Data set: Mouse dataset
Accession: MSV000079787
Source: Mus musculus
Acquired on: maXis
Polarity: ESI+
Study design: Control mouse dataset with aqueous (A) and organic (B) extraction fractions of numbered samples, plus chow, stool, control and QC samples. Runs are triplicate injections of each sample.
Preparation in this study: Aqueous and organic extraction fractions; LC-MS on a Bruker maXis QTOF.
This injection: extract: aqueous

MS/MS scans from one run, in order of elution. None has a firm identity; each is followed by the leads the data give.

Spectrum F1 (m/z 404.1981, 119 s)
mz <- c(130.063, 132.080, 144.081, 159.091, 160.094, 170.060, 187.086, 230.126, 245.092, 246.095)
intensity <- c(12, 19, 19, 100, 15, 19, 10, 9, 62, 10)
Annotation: Small ions: 159.091 C10H11N2+, 144.081 C10H10N+, 132.080 C9H10N+. Possible markers: 159.091 (tryptophan immonium). No formula scored well. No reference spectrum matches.

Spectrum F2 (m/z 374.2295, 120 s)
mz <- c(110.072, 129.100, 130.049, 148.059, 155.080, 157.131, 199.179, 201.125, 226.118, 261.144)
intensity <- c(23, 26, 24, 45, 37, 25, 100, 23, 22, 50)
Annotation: Likely formula C17H31N3O6 ([M+H]+, ion C17H32N3O6+). A better scan would help confirm this.
Peaks:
  m/z 110.072 C5H8N3+
  m/z 148.059 C5H10NO4+
  m/z 199.179 C11H23N2O+
  m/z 201.125 C12H15N3+•
  m/z 226.118 C10H16N3O3+
  m/z 261.144 C11H21N2O5+
Structure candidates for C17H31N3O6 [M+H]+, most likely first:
  Leu-Leu-Glu, CC(C)CC(N)C(=O)NC(CC(C)C)C(=O)NC(CCC(=O)O)C(=O)O 0.08
  Ile-Leu-Glu, CCC(C)C(N)C(=O)NC(CC(C)C)C(=O)NC(CCC(=O)O)C(=O)O 0.05
  Leu-Ile-Glu, CCC(C)C(NC(=O)C(N)CC(C)C)C(=O)NC(CCC(=O)O)C(=O)O 0.03
  Ile-Ile-Glu, CCC(C)C(N)C(=O)NC(C(=O)NC(CCC(=O)O)C(=O)O)C(C)CC 0.03
  not listed 0.81

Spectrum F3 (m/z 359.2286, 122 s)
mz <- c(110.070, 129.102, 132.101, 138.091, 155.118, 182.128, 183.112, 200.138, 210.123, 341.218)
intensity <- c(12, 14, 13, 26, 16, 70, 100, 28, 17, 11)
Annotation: [M+H]+ of C16H30N4O5; a weak lead is Gln-Val-Leu, CC(C)CC(NC(=O)C(NC(=O)C(N)CCC(N)=O)C(C)C)C(=O)O or something close to it.
Peaks:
  m/z 110.070 C5H8N3+
  m/z 132.101 C6H14NO2+
  m/z 138.091 C8H12NO+
  m/z 155.118 C8H15N2O+
  m/z 182.128 C9H16N3O+
  m/z 183.112 C9H15N2O2+
  m/z 200.138 C9H18N3O2+
  m/z 210.123 C10H16N3O2+
  m/z 341.218 C16H29N4O4+
Structure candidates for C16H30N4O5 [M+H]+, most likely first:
  Gln-Val-Leu, CC(C)CC(NC(=O)C(NC(=O)C(N)CCC(N)=O)C(C)C)C(=O)O 0.37
  Gln-Val-Ile, CCC(C)C(NC(=O)C(NC(=O)C(N)CCC(N)=O)C(C)C)C(=O)O 0.11
  not listed 0.52

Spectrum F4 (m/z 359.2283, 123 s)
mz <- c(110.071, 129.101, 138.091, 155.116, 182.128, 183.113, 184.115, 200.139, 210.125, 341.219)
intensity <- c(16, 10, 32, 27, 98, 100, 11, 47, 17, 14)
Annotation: [M+H]+ of C16H30N4O5; a weak lead is Gln-Val-Leu, CC(C)CC(NC(=O)C(NC(=O)C(N)CCC(N)=O)C(C)C)C(=O)O or something close to it.
Peaks:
  m/z 110.071 C5H8N3+
  m/z 138.091 C8H12NO+
  m/z 182.128 C9H16N3O+
  m/z 183.113 C9H15N2O2+
  m/z 200.139 C9H18N3O2+
  m/z 210.125 C12H18O3+•
  m/z 341.219 C16H29N4O4+
Structure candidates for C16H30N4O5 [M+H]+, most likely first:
  Gln-Val-Leu, CC(C)CC(NC(=O)C(NC(=O)C(N)CCC(N)=O)C(C)C)C(=O)O 0.37
  Gln-Val-Ile, CCC(C)C(NC(=O)C(NC(=O)C(N)CCC(N)=O)C(C)C)C(=O)O 0.11
  not listed 0.52

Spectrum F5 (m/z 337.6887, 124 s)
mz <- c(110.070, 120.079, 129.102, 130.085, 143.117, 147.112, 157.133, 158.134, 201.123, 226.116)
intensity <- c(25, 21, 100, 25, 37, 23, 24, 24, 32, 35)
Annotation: No formula scored well. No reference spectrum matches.

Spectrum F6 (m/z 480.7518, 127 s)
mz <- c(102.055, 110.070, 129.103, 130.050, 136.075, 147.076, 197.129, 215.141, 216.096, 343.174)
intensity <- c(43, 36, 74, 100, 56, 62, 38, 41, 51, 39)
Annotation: Small ions: 147.076 C5H11N2O3+, 130.050 C5H8NO3+, 102.055 C4H8NO2+. No formula scored well. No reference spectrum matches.

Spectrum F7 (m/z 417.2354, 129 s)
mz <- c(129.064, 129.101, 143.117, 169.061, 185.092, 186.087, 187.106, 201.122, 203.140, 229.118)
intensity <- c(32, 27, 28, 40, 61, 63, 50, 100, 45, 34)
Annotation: No formula scored well. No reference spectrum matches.

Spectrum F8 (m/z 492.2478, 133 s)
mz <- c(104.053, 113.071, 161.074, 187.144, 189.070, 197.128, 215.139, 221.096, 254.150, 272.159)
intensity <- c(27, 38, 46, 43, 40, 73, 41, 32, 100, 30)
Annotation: Small ions: 113.071 C5H9N2O+. No formula scored well. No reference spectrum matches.

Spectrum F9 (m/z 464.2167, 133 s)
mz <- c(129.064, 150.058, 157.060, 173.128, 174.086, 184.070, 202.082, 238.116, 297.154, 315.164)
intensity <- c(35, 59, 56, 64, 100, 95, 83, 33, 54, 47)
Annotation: Small ions: 174.086 C6H12N3O3+, 157.060 C6H9N2O3+. No formula scored well. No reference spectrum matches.

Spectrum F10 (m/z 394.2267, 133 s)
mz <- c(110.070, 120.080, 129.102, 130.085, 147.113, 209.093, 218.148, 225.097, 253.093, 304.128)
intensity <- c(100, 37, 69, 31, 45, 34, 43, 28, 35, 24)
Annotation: Small ions: 110.070 C5H8N3+. Possible markers: 110.070 (histidine immonium). No formula scored well. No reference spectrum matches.

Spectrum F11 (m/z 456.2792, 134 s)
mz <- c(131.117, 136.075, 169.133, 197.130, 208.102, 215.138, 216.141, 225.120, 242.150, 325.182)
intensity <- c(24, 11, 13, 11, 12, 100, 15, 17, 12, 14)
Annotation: No formula scored well. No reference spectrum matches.

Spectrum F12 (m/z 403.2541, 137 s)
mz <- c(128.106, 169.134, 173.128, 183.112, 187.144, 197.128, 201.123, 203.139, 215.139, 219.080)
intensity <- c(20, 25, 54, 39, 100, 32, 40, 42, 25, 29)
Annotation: Likely formula C18H34N4O6 ([M+H]+, ion C18H35N4O6+).
Peaks:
  m/z 128.106 C7H14NO+
  m/z 169.134 C9H17N2O+
  m/z 173.128 C8H17N2O2+
  m/z 183.112 C9H15N2O2+
  m/z 187.144 C9H19N2O2+
  m/z 197.128 C10H17N2O2+
  m/z 201.123 C9H17N2O3+
  m/z 203.139 C9H19N2O3+
  m/z 215.139 C10H19N2O3+
  m/z 219.080 C16H11O+

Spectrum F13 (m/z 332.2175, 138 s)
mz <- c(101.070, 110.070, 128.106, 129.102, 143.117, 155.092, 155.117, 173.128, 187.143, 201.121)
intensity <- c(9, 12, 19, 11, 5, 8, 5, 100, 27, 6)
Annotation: Likely formula C15H29N3O5 ([M+H]+, ion C15H30N3O5+).
Peaks:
  m/z 101.070 C4H9N2O+
  m/z 110.070 C5H8N3+
  m/z 128.106 C7H14NO+
  m/z 143.117 C7H15N2O+
  m/z 155.117 C8H15N2O+
  m/z 173.128 C8H17N2O2+
  m/z 187.143 C9H19N2O2+
Structure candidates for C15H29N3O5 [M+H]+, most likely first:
  Thr-Val-Ile, CCC(C)C(NC(=O)C(NC(=O)C(N)C(C)O)C(C)C)C(=O)O 0.19
  Thr-Val-Leu, CC(C)CC(NC(=O)C(NC(=O)C(N)C(C)O)C(C)C)C(=O)O 0.17
  not listed 0.64

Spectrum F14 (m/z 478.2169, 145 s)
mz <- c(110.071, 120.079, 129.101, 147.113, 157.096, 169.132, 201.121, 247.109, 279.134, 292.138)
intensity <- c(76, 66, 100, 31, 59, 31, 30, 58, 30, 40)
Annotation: Small ions: 110.071 C5H8N3+. Possible markers: 110.071 (histidine immonium). No formula scored well. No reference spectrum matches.

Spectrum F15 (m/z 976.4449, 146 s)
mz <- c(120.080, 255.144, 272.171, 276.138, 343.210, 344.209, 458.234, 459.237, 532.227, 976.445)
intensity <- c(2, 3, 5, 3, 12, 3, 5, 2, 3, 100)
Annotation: Best ion formula, uncertain: C41H62N13O15+.
Peaks:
  m/z 272.171 C11H22N5O3+
  m/z 976.445 precursor
Structure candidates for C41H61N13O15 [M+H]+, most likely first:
  CC(N)C(=O)NCC(=O)NC(Cc1ccccc1)C(=O)NC(C)C(=O)NCC(=O)NC(CC(=O)O)C(=O)NC(CC(=O)O)C(=O)NC(C)C(=O)N1CCCC1C(=O)NC(CCCN=C(N)N)C(=O)O 0.20
  not listed 0.80

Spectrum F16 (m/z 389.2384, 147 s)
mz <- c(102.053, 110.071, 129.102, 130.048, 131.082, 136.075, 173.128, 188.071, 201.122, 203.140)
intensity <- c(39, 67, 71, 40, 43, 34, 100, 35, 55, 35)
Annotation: No formula scored well. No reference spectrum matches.

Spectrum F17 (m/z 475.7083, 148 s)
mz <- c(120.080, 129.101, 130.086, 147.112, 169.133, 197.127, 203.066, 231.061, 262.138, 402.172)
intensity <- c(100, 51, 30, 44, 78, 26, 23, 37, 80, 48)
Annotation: Small ions: 147.112 C6H15N2O2+, 130.086 C6H12NO2+. No formula scored well. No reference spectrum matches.

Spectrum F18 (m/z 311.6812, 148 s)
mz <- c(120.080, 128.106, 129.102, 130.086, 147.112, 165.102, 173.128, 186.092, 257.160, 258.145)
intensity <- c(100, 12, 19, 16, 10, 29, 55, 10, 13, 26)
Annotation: No formula scored well. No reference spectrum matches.

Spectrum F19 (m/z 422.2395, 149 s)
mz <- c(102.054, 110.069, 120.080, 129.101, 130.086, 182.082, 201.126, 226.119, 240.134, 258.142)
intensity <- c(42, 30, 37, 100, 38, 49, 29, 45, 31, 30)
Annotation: Small ions: 130.086 C6H12NO2+, 102.054 C4H8NO2+. No formula scored well. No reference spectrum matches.

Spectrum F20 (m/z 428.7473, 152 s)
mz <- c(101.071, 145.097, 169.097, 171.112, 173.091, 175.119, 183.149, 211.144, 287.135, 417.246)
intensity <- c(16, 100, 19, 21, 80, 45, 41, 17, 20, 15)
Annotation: Small ions: 173.091 C7H13N2O3+, 101.071 C4H9N2O+. No formula scored well. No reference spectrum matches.

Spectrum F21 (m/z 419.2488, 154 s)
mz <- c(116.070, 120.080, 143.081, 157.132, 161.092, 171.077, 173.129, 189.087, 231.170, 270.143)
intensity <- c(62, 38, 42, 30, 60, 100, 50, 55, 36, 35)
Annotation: [M+H]+ of C18H34N4O7; a weak lead is CC(C)CC(NC(=O)C(NC(=O)C(NC(=O)C(N)CO)C(C)O)C(C)C)C(=O)O or something close to it.
Peaks:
  m/z 116.070 C5H10NO2+
  m/z 143.081 C6H11N2O2+
  m/z 157.132 C8H17N2O+
  m/z 161.092 C6H13N2O3+
  m/z 171.077 C7H11N2O3+
  m/z 173.129 C8H17N2O2+
  m/z 189.087 C7H13N2O4+
  m/z 231.170 C11H23N2O3+
  m/z 270.143 C12H20N3O4+
Structure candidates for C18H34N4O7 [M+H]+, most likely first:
  CC(C)CC(NC(=O)C(NC(=O)C(NC(=O)C(N)CO)C(C)O)C(C)C)C(=O)O 0.22
  CCC(C)C(NC(=O)C(NC(=O)C(NC(=O)C(N)CO)C(C)O)C(C)C)C(=O)O (in silico) 0.04
  not listed 0.74

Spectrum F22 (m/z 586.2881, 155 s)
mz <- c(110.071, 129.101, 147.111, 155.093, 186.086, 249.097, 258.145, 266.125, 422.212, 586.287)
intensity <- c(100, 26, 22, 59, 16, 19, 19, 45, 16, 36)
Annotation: No formula scored well. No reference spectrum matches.

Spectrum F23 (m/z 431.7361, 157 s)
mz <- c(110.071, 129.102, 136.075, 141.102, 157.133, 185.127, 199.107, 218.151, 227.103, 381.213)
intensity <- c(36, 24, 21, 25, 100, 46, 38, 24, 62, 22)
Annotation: Small ions: 110.071 C5H8N3+. Possible markers: 110.071 (histidine immonium). No formula scored well. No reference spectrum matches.

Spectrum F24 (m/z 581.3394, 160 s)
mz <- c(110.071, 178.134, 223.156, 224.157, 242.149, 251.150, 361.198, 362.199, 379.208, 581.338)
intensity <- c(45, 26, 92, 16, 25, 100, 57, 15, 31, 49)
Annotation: Likely formula C26H44N8O7 ([M+H]+, ion C26H45N8O7+).
Peaks:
  m/z 110.071 C5H8N3+
  m/z 178.134 C10H16N3+
  m/z 223.156 C11H19N4O+
  m/z 242.149 C11H20N3O3+
  m/z 251.150 C12H19N4O2+
  m/z 379.208 C17H27N6O4+
  m/z 581.338 precursor
Structure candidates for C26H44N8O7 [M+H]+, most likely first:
  CC(C)CC(NC(=O)C(N)Cc1cnc[nH]1)C(=O)NC(CCC(N)=O)C(=O)NC(CC(C)C)C(=O)NC(C)C(=O)O (in silico) 0.08
  CC(C)CC(N)C(=O)NC(Cc1cnc[nH]1)C(=O)NC(CCC(N)=O)C(=O)NC(CC(C)C)C(=O)NC(C)C(=O)O (in silico) 0.04
  not listed 0.88

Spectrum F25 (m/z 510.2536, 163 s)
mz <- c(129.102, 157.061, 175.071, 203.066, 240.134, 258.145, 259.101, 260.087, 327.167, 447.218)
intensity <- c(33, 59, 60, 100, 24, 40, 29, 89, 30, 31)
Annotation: No formula scored well. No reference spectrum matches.

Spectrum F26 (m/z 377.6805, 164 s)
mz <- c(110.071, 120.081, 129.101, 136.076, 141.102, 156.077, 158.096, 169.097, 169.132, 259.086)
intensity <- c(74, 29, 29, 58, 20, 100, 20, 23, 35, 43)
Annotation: Small ions: 158.096 C11H12N+, 141.102 C7H13N2O+. No formula scored well. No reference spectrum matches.

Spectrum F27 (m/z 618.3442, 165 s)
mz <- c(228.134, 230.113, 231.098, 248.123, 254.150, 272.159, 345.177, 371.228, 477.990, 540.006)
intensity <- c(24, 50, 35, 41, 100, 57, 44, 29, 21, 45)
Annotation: No formula scored well. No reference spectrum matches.

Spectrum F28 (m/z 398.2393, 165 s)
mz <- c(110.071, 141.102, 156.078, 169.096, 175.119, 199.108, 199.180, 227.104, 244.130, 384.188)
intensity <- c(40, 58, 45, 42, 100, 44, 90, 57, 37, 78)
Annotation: Small ions: 110.071 C5H8N3+. Possible markers: 110.071 (histidine immonium). No formula scored well. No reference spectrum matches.

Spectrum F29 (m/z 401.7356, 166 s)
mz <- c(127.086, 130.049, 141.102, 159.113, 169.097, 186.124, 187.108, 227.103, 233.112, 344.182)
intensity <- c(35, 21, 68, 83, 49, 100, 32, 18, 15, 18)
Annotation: Small ions: 130.049 C5H8NO3+. No formula scored well. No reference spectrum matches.

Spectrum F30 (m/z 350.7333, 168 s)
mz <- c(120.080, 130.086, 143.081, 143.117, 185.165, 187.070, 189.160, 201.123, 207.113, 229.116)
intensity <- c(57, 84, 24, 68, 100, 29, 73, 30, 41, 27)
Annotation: Small ions: 143.081 C6H11N2O2+, 130.086 C6H12NO2+. No formula scored well. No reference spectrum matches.

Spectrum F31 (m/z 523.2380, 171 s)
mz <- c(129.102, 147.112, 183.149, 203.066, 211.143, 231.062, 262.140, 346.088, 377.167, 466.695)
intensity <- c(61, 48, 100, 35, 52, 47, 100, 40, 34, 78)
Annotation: Small ions: 147.112 C6H15N2O2+. No formula scored well. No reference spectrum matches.

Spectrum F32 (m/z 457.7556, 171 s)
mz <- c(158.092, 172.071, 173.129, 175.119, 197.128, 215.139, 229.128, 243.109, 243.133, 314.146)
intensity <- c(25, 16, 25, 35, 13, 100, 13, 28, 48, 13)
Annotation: Small ions: 158.092 C6H12N3O2+. No formula scored well. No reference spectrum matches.

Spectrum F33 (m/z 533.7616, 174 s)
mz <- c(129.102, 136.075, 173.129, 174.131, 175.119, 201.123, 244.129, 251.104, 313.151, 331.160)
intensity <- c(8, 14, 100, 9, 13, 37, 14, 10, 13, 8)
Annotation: No formula scored well. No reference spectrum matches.

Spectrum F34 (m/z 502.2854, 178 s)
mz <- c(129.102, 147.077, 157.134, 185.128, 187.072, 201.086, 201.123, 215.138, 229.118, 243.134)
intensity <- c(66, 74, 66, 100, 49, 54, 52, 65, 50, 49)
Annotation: Small ions: 157.134 C8H17N2O+. No formula scored well. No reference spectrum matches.
